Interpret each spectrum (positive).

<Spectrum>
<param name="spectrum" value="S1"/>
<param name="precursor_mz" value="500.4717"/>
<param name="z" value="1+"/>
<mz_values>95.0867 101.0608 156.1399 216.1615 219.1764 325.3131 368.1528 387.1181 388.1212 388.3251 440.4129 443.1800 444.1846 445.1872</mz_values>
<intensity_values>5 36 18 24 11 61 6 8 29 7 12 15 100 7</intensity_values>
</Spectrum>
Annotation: Tentative composition C30H62NO4+. Confidence 0.51. Retention 56.8 min.
Fragment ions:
- m/z 440.4129 C27H54NO3+
- m/z 325.3131 C21H41O2+
- m/z 219.1764 C15H23O+
- m/z 216.1615 C11H22NO3+
- m/z 156.1399 C9H18NO+
- m/z 101.0608 C5H9O2+
- m/z 95.0867 C7H11+

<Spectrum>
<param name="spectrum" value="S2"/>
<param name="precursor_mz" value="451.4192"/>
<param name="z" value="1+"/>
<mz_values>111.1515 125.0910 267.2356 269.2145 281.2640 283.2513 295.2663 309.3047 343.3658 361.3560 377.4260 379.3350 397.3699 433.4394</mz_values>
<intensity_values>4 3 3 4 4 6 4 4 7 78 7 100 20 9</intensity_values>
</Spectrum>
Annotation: The ion is C29H55O3+. This scan alone may not settle the call. Much of the strong signal is not assigned to this ion. Retention 53.9 min.

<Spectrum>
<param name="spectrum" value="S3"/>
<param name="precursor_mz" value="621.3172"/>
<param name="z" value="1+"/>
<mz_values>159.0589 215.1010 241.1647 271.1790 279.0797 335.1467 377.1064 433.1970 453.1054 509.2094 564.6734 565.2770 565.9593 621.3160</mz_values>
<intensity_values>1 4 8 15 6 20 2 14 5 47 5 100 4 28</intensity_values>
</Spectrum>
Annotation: The ion is C33H51O7P2+. This scan alone may not settle the call. Much of the strong signal is not assigned to this ion. Retention 54.0 min.

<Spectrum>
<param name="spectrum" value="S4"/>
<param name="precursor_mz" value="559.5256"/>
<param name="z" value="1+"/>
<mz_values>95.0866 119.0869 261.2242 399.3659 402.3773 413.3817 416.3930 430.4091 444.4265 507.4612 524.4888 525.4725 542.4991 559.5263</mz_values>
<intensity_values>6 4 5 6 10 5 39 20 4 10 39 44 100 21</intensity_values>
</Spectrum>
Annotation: Tentative composition C36H67N2O2+. Confidence 0.81. Retention 54.2 min.
Fragment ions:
- m/z 559.5263 precursor
- m/z 542.4991 C36H64NO2+
- m/z 524.4888 C36H62NO+
- m/z 444.4265 C30H54NO+
- m/z 430.4091 C29H52NO+
- m/z 416.3930 C28H50NO+
- m/z 413.3817 C29H49O+
- m/z 402.3773 C27H48NO+
- m/z 399.3659 C28H47O+
- m/z 261.2242 C18H29O+
- m/z 119.0869 C9H11+
- m/z 95.0866 C7H11+

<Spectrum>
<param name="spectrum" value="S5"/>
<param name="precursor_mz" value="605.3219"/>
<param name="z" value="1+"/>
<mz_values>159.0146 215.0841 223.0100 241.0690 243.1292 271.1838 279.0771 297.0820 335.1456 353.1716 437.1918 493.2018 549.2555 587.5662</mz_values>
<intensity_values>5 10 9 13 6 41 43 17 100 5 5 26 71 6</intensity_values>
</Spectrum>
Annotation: The ion is C33H51O6P2+. This scan alone may not settle the call. Retention 57.1 min.

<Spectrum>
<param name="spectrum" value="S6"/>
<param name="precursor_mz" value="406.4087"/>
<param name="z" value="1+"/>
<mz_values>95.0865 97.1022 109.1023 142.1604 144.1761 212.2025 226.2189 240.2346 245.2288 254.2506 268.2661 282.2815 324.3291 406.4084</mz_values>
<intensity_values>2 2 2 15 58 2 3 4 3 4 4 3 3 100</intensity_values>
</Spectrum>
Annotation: [M+H]+ of C27H51NO; probably N-nonyloctadeca-9,12-dienamide, CCCCCC=CCC=CCCCCCCCC(=O)NCCCCCCCCC or a near isomer. Confidence 0.72. Retention 56.5 min.
Possible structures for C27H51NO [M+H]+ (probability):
- N-nonyloctadeca-9,12-dienamide, CCCCCC=CCC=CCCCCCCCC(=O)NCCCCCCCCC, p=0.72
- other, p=0.28
Fragment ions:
- m/z 406.4084 precursor
- m/z 324.3291 C21H42NO+
- m/z 282.2815 C18H36NO+
- m/z 268.2661 C17H34NO+
- m/z 254.2506 C16H32NO+
- m/z 240.2346 C15H30NO+
- m/z 226.2189 C14H28NO+
- m/z 144.1761 C9H22N+
- m/z 142.1604 C9H20N+
- m/z 109.1023 C8H13+
- m/z 95.0865 C7H11+

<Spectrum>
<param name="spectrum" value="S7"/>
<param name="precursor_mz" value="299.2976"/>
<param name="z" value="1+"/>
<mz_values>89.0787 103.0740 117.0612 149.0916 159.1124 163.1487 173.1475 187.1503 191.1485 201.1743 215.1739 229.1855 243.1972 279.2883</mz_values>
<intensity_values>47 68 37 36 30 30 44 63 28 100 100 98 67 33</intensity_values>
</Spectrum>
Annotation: The ion is C19H39O2+. This scan alone may not settle the call. Much of the strong signal is not assigned to this ion. Retention 56.7 min.

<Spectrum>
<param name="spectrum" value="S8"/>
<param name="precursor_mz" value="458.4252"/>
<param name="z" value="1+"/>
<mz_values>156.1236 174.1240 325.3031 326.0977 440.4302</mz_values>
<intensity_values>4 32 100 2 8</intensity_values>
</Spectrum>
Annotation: Ion C27H56NO4+, likely [M+H]+ of C27H55NO4; structure open. Class: Fatty Acyls. This scan alone may not settle the call. Confidence 0.83. Retention 54.6 min.

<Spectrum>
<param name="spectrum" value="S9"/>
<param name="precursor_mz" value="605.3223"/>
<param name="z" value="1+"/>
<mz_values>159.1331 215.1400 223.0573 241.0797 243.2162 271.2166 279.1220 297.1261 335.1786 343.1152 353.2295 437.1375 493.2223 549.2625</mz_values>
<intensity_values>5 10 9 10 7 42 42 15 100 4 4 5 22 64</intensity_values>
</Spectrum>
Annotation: [M+H]+ of C33H50O6P2, probably Bis (2,4-di-tert-butylphenyl) pentaerythritol diphosphite, CC(C)(C)c1ccc(OP2OCC3(CO2)COP(Oc2ccc(C(C)(C)C)cc2C(C)(C)C)OC3)c(C(C)(C)C)c1. This scan alone may not settle the call. Confidence 0.73. Retention 55.8 min.
Possible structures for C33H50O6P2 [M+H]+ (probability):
- Bis (2,4-di-tert-butylphenyl) pentaerythritol diphosphite, CC(C)(C)c1ccc(OP2OCC3(CO2)COP(Oc2ccc(C(C)(C)C)cc2C(C)(C)C)OC3)c(C(C)(C)C)c1, p=0.73
- other, p=0.27
Fragment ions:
- m/z 549.2625 C29H43O6P2+
- m/z 437.1375 C21H27O6P2+
- m/z 353.2295 C20H34O3P+
- m/z 279.1220 C22H15+
- m/z 243.2162 C18H27+

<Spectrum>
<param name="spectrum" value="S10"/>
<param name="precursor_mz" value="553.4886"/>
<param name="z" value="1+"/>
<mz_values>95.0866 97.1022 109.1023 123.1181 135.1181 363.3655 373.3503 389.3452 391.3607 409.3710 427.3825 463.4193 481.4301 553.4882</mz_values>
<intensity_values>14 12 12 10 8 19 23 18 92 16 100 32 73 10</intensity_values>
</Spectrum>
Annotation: Tentative composition C34H65O5+. Confidence 0.60. Retention 57.4 min.
Fragment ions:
- m/z 553.4882 precursor
- m/z 481.4301 C30H57O4+
- m/z 463.4193 C30H55O3+
- m/z 427.3825 C26H51O4+
- m/z 409.3710 C26H49O3+
- m/z 391.3607 C26H47O2+
- m/z 363.3655 C25H47O+
- m/z 135.1181 C10H15+
- m/z 123.1181 C9H15+
- m/z 109.1023 C8H13+
- m/z 97.1022 C7H13+
- m/z 95.0866 C7H11+

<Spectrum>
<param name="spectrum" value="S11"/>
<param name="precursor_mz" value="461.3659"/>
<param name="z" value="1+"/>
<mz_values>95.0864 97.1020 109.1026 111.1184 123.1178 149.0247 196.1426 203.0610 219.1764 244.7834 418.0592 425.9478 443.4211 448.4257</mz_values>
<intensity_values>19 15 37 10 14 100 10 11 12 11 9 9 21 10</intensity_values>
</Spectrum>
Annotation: Ion C29H49O4+, likely [M+H]+ of C29H48O4; structure open. Confidence 0.83. Retention 57.2 min.
Possible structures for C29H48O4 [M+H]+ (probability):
- 1-O-decyl 2-O-undecyl benzene-1,2-dicarboxylate, CCCCCCCCCCCOC(=O)c1ccccc1C(=O)OCCCCCCCCCC, p=0.19
- 2-henicosoxycarbonylbenzoic acid, CCCCCCCCCCCCCCCCCCCCCOC(=O)c1ccccc1C(=O)O, p=0.07
- 1-O-decyl 2-O-(9-methyldecyl) benzene-1,2-dicarboxylate, CCCCCCCCCCOC(=O)c1ccccc1C(=O)OCCCCCCCCC(C)C, p=0.03
- other, p=0.71
Fragment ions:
- m/z 219.1764 C15H23O+
- m/z 149.0247 C8H5O3+
- m/z 123.1178 C9H15+
- m/z 111.1184 C8H15+
- m/z 109.1026 C8H13+
- m/z 97.1020 C7H13+
- m/z 95.0864 C7H11+

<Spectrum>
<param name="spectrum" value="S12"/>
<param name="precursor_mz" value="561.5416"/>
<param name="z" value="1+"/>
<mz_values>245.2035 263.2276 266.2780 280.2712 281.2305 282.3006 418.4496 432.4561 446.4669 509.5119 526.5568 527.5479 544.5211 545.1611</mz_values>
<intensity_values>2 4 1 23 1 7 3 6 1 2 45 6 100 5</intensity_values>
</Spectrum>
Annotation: Ion C36H69N2O2+, likely [M+H]+ of C36H68N2O2; structure open. This scan alone may not settle the call. Confidence 0.75. Retention 57.7 min.
Fragment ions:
- m/z 544.5211 C36H66NO2+
- m/z 432.4561 C30H58N+

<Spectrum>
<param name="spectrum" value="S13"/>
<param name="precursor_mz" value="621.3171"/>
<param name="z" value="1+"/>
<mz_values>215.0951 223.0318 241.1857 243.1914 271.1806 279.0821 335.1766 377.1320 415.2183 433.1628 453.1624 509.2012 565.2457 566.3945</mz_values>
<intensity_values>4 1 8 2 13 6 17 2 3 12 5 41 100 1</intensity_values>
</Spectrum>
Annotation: The ion is C33H51O7P2+. This scan alone may not settle the call. Retention 55.0 min.

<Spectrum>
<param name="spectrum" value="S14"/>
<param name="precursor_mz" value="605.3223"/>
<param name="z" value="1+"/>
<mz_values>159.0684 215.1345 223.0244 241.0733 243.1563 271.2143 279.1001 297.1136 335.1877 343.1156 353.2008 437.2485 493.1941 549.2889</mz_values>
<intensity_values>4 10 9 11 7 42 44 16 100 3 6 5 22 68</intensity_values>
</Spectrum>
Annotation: The ion is C33H51O6P2+. This scan alone may not settle the call. Retention 54.7 min.

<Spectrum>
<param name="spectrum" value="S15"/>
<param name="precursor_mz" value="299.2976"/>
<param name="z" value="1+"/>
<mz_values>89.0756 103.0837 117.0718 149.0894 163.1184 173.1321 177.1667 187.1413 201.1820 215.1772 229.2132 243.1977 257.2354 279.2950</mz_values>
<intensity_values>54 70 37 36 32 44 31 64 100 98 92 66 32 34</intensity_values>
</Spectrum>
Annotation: The ion is C19H39O2+. This scan alone may not settle the call. Much of the strong signal is not assigned to this ion. Retention 56.7 min.

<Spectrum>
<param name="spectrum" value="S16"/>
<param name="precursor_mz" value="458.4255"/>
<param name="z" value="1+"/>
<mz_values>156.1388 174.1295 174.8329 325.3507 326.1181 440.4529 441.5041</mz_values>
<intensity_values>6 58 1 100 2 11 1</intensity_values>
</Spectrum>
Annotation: Ion C27H56NO4+, likely [M+H]+ of C27H55NO4; structure open. This scan alone may not settle the call. Confidence 0.86. Retention 55.9 min.
Fragment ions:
- m/z 325.3507 C22H45O+
- m/z 174.1295 C12H16N+
- m/z 156.1388 C9H18NO+

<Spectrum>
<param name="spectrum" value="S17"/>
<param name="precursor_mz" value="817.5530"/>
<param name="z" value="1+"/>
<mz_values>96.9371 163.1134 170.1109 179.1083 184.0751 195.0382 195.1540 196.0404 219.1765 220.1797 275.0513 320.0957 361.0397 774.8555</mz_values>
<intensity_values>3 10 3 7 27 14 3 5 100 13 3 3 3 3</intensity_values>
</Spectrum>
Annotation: Ion C48H73N4O7+, likely [M+NH4]+ of C48H69N3O7; structure open. This ion alone may not settle the call. Confidence 0.76. Retention 56.1 min.
Fragment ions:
- m/z 219.1765 C15H23O+
- m/z 179.1083 C11H15O2+
- m/z 163.1134 C11H15O+

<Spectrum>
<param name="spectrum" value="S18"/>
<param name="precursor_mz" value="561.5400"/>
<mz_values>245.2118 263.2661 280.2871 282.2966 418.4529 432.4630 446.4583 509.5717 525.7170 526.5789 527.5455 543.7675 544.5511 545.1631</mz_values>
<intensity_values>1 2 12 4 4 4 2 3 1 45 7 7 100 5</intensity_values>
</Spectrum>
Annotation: Tentative composition C36H69N2O2+. This scan alone may not settle the call. Much of the strong signal is not assigned to this ion. Retention 55.7 min.

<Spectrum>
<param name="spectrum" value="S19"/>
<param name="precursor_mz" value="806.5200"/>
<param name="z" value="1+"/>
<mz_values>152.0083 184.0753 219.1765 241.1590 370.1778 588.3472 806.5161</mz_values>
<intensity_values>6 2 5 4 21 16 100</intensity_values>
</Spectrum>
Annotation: [M+Na]+ of C48H69N3O6; a weak lead is CC(C)Cc1cc(Cn2c(=O)n(Cc3cc(CC(C)C)c(O)c(C(C)(C)C)c3)c(=O)n(Cc3cc(CC(C)C)c(O)c(C(C)(C)C)c3)c2=O)cc(C(C)(C)C)c1O or something close to it. Class: Benzene and substituted derivatives. Confidence 0.51. Retention 56.7 min.
Possible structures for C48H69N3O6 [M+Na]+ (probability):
- Irganox 3114, CC(C)(C)c1cc(Cn2c(=O)n(Cc3cc(C(C)(C)C)c(O)c(C(C)(C)C)c3)c(=O)n(Cc3cc(C(C)(C)C)c(O)c(C(C)(C)C)c3)c2=O)cc(C(C)(C)C)c1O, p=0.30
- CC(C)Cc1cc(Cn2c(=O)n(Cc3cc(CC(C)C)c(O)c(C(C)(C)C)c3)c(=O)n(Cc3cc(CC(C)C)c(O)c(C(C)(C)C)c3)c2=O)cc(C(C)(C)C)c1O, p=0.03
- other, p=0.67
Fragment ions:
- m/z 806.5161 precursor
- m/z 152.0083 C3H3N3NaO3+

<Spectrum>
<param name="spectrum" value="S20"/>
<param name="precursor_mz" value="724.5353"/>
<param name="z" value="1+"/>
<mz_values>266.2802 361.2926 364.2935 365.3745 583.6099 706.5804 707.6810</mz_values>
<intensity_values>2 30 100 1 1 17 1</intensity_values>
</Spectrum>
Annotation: The ion is C41H75NO7P+. Class: Glycerophospholipids. This scan alone may not settle the call. Confidence 0.98. Retention 56.5 min.

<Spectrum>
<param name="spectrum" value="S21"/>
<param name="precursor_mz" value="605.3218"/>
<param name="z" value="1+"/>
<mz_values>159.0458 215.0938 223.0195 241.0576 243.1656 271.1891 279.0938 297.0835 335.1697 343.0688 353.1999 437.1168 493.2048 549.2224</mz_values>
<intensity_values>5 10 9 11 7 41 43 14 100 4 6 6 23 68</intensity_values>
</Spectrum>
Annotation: [M+H]+ of C33H50O6P2, probably Bis (2,4-di-tert-butylphenyl) pentaerythritol diphosphite, CC(C)(C)c1ccc(OP2OCC3(CO2)COP(Oc2ccc(C(C)(C)C)cc2C(C)(C)C)OC3)c(C(C)(C)C)c1. This scan alone may not settle the call. Confidence 0.73. Retention 58.1 min.
Possible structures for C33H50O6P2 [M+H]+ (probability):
- Bis (2,4-di-tert-butylphenyl) pentaerythritol diphosphite, CC(C)(C)c1ccc(OP2OCC3(CO2)COP(Oc2ccc(C(C)(C)C)cc2C(C)(C)C)OC3)c(C(C)(C)C)c1, p=0.73
- other, p=0.27
Fragment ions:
- m/z 159.0458 C10H7O2+

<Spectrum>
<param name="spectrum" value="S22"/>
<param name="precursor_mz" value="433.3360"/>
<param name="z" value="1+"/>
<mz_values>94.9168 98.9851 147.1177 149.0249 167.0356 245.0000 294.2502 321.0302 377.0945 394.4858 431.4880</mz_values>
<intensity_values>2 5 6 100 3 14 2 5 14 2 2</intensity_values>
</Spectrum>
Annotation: Tentative composition C27H45O4+. This scan alone may not settle the call. Confidence 0.63. Retention 54.0 min.
Fragment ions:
- m/z 149.0249 C8H5O3+
- m/z 147.1177 C11H15+

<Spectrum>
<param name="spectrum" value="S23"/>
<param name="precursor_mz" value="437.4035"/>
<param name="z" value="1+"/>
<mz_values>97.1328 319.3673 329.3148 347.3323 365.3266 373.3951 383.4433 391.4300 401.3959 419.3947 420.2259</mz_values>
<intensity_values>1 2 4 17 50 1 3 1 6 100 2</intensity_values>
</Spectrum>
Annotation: The ion is C28H53O3+. This scan alone may not settle the call. Confidence 0.94. Retention 54.2 min.
Fragment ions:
- m/z 419.3947 C28H51O2+
- m/z 347.3323 C24H43O+

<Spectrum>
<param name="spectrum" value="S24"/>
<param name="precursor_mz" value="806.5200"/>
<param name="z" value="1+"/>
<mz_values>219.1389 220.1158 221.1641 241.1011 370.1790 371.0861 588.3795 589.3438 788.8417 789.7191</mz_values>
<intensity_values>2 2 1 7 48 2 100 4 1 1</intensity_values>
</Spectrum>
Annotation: Ion C48H69N3NaO6+, likely [M+Na]+ of C48H69N3O6; structure open. This scan alone may not settle the call. Confidence 0.74. Retention 56.7 min.
Possible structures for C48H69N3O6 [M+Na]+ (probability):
- Irganox 3114, CC(C)(C)c1cc(Cn2c(=O)n(Cc3cc(C(C)(C)C)c(O)c(C(C)(C)C)c3)c(=O)n(Cc3cc(C(C)(C)C)c(O)c(C(C)(C)C)c3)c2=O)cc(C(C)(C)C)c1O, p=0.30
- other, p=0.70

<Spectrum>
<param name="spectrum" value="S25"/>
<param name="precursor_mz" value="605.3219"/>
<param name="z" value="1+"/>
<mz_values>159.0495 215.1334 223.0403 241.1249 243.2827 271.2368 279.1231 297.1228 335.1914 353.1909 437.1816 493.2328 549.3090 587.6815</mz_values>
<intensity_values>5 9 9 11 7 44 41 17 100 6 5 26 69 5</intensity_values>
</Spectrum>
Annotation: The ion is C33H51O6P2+. This scan alone may not settle the call. Retention 57.1 min.

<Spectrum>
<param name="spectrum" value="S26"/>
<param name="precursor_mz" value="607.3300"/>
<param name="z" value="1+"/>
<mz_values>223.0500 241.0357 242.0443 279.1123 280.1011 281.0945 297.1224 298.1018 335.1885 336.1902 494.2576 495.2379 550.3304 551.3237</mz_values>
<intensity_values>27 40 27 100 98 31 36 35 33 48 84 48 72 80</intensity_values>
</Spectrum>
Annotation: Tentative composition C33H51O6P2+. What was isolated is the M+2 isotope of that ion. Confidence 0.57. Retention 58.2 min.

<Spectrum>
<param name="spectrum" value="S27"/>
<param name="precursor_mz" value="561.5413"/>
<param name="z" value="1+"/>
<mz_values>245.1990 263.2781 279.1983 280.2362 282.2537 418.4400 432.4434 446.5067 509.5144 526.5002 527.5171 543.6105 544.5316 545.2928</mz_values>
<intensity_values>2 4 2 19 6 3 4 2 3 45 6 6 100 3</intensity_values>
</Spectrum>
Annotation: Tentative composition C36H69N2O2+. This scan alone may not settle the call. Retention 56.7 min.

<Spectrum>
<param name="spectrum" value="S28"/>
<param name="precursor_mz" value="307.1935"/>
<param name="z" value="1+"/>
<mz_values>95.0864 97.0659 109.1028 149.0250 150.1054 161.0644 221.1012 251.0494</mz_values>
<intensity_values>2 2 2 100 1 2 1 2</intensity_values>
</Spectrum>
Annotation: Ion C18H27O4+, likely [M+H]+ of C18H26O4; structure open. Confidence 0.99. Retention 56.0 min.
Possible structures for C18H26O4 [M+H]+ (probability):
- Dipentyl phthalate, CCCCCOC(=O)c1ccccc1C(=O)OCCCCC, p=0.30
- Diisopentyl phthalate, CC(C)CCOC(=O)c1ccccc1C(=O)OCCC(C)C, p=0.04
- 1-O-butyl 2-O-hexyl benzene-1,2-dicarboxylate, CCCCCCOC(=O)c1ccccc1C(=O)OCCCC, p=0.03
- other, p=0.63
Fragment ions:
- m/z 149.0250 C8H5O3+

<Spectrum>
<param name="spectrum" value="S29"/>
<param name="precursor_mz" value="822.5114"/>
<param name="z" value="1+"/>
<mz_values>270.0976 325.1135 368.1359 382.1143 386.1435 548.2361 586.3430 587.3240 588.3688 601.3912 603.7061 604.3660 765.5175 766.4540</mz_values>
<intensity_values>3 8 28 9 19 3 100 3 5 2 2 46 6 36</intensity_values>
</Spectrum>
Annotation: Ion C48H69N3NaO7+, likely [M+Na]+ of C48H69N3O7; structure open. This scan alone may not settle the call. Confidence 0.83. Retention 55.6 min.
Possible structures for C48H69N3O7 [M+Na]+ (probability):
- CC(C)(C)c1cc(Cn2c(=O)n(Cc3cc(C(C)(C)C)c(O)c(C(C)(C)C)c3)c(=O)n(Cc3cc(C(C)(C)C)c(O)c(C(C)(C)CO)c3)c2=O)cc(C(C)(C)C)c1O (in silico), p=0.05
- CC(C)(C)c1cc(Cn2c(=O)n(Cc3cc(C(C)(C)C)c(O)c(C(C)(C)C)c3)c(=O)n(C(O)c3cc(C(C)(C)C)c(O)c(C(C)(C)C)c3)c2=O)cc(C(C)(C)C)c1O (in silico), p=0.03
- CC(C)(C)c1cc(Cn2c(=O)n(Cc3cc(C(C)(C)C)c(O)c(C(C)(C)C)c3)c(=O)n(Cc3cc(C(C)(C)C)c(O)c(C(C)(C)C)c3O)c2=O)cc(C(C)(C)C)c1O (in silico), p=0.03
- other, p=0.89
Fragment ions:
- m/z 766.4540 C44H61N3NaO7+
- m/z 586.3430 C37H45N3NaO2+

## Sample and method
Species: Mus musculus
Acquired on: LTQ Orbitrap Velos
Preparation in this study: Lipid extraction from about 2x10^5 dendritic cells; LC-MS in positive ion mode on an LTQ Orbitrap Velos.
Material: dendritic cells
Method: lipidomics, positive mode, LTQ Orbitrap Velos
Time: 0 h
Treatment: untreated
Dataset: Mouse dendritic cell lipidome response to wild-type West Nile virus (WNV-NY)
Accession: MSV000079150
